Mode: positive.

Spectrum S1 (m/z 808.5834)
strong (>30%): 184.075
medium (5-30%): 806.560 623.503 146.982 [C4H4O4P+] 808.584 [precursor] 624.510 747.501 748.486 791.961
-> Tentatively the lipid PC 38:5 (C46H82NO8P, [M+H]+). This scan alone may not settle the call. Retention 391 s.

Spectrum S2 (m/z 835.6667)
strong (>30%): 184.075
medium (5-30%): 835.667 [precursor] 780.548 777.599 781.538 146.984 [C4H4O4P+] 776.587 [C46H83NO6P+ (C3H9N lost)] 833.586 653.598 723.493 782.570 649.524 721.479 833.640 575.512 651.518 652.609 478.324 [C24H49NO6P+] 774.518 86.098 [C5H12N+] 832.488
weak (<5%): 775.524 492.816 833.486 479.338 653.535 [C38H74N2O4P+] 790.563
-> Likely the lipid SM 44:5;O2 (C49H91N2O6P, [M+H]+). Retention 471 s.

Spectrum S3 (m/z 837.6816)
strong (>30%): 184.074
medium (5-30%): 780.543 782.568 834.496 834.598 778.598 777.577 776.597 835.653 835.598 652.598 [C44H78NO2+] 654.605 775.533 651.537 776.539 833.632
weak (<5%): 721.472 783.571 577.525 653.595 650.589 781.625 753.599
-> Tentatively the lipid SM 44:4;O2 (C49H93N2O6P, [M+H]+). Retention 480 s.

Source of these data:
MS platform: maXis
Study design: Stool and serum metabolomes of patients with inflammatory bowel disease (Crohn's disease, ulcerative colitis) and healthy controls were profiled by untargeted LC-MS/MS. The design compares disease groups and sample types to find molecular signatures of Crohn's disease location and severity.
Run type: blank
Data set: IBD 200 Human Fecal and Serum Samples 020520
